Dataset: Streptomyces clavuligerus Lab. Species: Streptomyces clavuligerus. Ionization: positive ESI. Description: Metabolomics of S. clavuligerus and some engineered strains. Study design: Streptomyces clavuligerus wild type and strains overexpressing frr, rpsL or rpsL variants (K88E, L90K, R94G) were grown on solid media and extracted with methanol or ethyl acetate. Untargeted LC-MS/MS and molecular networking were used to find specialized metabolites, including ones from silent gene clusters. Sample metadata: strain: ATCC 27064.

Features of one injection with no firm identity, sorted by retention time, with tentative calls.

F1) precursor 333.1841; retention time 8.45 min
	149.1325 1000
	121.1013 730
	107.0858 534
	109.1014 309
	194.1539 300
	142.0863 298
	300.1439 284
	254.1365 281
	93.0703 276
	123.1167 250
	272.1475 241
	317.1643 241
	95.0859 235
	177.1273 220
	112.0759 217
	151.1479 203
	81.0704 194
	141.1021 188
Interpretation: Likely formula C15H28N2O4S ([M+H]+, ion C15H29N2O4S+). A better scan would help confirm this.

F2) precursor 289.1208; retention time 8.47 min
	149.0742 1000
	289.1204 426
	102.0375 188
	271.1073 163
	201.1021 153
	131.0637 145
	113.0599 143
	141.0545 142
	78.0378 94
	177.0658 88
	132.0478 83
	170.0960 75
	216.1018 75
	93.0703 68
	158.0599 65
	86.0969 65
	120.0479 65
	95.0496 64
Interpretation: By mass alone: 141.0545 C7H9O3+, 113.0599 C6H9O2+, 93.0703 C7H9+. Tentative formulas, best first: C12H21N2O4S+ 0.74. The first would be C12H20N2O4S as [M+H]+.

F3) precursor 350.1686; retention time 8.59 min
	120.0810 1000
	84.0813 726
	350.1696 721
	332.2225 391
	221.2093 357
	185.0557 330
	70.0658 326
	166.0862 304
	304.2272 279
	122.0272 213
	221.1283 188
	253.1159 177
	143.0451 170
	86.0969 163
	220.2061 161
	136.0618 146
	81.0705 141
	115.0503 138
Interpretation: By mass alone: 143.0451 C5H7N2O3+, 120.0810 C8H10N+, 84.0813 C5H10N+. Possible markers: 120.0810 (phenylalanine immonium), 84.0813 (lysine or pipecolate immonium).
